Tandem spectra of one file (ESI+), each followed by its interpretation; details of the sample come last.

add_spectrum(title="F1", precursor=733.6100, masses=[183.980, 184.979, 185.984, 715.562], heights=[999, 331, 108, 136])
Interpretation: Tentative composition C41H84N2O6P+. The selected precursor is its M+2 isotope peak. Retention time: 1202 s.

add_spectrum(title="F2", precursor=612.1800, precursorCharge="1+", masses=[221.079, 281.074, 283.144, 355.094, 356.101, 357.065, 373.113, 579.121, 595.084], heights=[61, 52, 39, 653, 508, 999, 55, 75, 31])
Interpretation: Formula candidates: C29H30N3O12+ 0.12. Retention time: 1203 s.

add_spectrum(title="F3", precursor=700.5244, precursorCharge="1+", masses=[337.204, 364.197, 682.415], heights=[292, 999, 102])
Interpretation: Tentative composition C39H75NO7P+. A better scan would help confirm this. Retention time: 1209 s.

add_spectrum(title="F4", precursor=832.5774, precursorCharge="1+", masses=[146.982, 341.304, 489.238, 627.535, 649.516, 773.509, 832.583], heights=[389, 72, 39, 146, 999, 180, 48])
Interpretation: Tentatively the lipid PC 38:4 (C46H84NO8P, [M+Na]+). Retention time: 1221 s.
Assigned peaks: 146.982 C2H5NaO4P+; 341.304 C21H41O3+; 627.535 C41H71O4+; 773.509 C43H75NaO8P+ loss of C3H9N; 832.583 precursor

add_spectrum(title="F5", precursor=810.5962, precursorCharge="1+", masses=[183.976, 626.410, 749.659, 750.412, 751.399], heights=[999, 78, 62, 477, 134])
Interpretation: Tentative composition C46H85NO8P+. A better scan would help confirm this. Retention time: 1231 s.

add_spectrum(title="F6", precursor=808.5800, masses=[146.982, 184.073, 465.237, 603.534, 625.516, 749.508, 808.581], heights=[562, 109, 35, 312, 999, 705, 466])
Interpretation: Tentative composition C44H84NNaO8P+. Likely class: Glycerophospholipids. Retention time: 1242 s.
Assigned peaks: 146.982 C2H5NaO4P+; 603.534 C39H71O4+; 749.508 C41H75NaO8P+ loss of C3H9N; 808.581 precursor

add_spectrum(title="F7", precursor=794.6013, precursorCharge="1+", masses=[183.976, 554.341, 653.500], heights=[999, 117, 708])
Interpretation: Tentative composition C46H85NO7P+. Retention time: 1245 s.

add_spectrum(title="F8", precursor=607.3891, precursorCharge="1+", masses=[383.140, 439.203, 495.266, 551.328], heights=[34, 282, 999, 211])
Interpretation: C38H56O4P+; most likely C38H55O4P as [M+H]+. No structure assigned. Likely class: Organic phosphoric acids and derivatives. Retention time: 1248 s.
Ranked candidates for C38H55O4P [M+H]+: CC(C)(C)c1ccc(OP(=O)(Oc2ccc(C(C)(C)C)cc2C(C)(C)C)Oc2ccc(C(C)(C)C)cc2C(C)(C)C)cc1 (in silico) 0.16; (2-tert-butylphenyl) bis(2,4-ditert-butylphenyl) phosphate, CC(C)(C)c1ccc(OP(=O)(Oc2ccccc2C(C)(C)C)Oc2ccc(C(C)(C)C)cc2C(C)(C)C)c(C(C)(C)C)c1 0.04; none of these 0.80
Assigned peaks: 439.203 C26H32O4P+; 495.266 C30H40O4P+; 551.328 C34H48O4P+ loss of C4H8

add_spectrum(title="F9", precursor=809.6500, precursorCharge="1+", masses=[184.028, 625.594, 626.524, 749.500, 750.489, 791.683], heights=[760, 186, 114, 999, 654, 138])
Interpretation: Tentative composition C47H90N2O6P+. A better scan would help confirm this. Much of the strong signal is not assigned to this ion. Retention time: 1250 s.

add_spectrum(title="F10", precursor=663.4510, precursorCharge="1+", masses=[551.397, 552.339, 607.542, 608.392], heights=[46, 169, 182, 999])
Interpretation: Ion formula C42H64O4P+; adduct and structure open. A better scan would help confirm this. Much of the strong signal is not assigned to this ion. Retention time: 1252 s.

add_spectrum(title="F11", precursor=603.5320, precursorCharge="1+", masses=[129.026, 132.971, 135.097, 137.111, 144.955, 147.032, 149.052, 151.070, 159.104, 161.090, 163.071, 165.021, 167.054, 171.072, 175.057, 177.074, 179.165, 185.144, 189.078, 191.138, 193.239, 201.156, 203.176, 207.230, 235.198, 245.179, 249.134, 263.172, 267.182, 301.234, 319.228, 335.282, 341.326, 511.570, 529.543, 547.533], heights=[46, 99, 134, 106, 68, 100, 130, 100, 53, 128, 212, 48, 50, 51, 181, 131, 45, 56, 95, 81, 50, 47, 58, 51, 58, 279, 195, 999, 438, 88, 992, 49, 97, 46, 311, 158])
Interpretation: Tentative composition C39H71O4+. Retention time: 1257 s.

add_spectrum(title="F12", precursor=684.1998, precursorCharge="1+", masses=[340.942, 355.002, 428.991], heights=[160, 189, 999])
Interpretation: Likely siloxane background ion. A better scan would help confirm this. Retention time: 1280 s.

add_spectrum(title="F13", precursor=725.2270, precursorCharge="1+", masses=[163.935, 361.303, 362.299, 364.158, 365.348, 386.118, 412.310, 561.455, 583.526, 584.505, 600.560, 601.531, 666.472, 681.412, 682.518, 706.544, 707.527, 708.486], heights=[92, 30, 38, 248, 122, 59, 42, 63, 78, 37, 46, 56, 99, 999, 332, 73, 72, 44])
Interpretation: Tentative composition C33H41O18+. A better scan would help confirm this. Much of the strong signal is not assigned to this ion. Retention time: 1283 s.

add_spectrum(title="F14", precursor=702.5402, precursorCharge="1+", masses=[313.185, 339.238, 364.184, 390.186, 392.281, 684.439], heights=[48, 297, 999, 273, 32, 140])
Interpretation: Ion formula C39H77NO7P+; adduct and structure open. A better scan would help confirm this. Retention time: 1290 s.

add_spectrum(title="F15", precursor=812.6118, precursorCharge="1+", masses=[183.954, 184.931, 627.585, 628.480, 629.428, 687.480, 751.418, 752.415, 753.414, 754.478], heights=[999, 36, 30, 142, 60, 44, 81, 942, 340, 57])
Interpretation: Tentative composition C46H87NO8P+. A better scan would help confirm this. Much of the strong signal is not assigned to this ion. Retention time: 1301 s.

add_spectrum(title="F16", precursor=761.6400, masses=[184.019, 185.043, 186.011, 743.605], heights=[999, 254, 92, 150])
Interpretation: Tentative composition C43H88N2O6P+. The selected precursor is its M+2 isotope peak. Retention time: 1308 s.

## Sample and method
Species: Homo sapiens
Mass spectrometer: LTQ Velos ETD
Study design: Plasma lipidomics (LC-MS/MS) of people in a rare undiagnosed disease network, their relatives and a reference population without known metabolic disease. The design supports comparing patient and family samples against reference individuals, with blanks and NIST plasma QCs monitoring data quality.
Sample: method: LC-MS/MS lipidomics positive mode; material: blood plasma; clinical group: undiagnosed disease network participant (proband or relative)
Study: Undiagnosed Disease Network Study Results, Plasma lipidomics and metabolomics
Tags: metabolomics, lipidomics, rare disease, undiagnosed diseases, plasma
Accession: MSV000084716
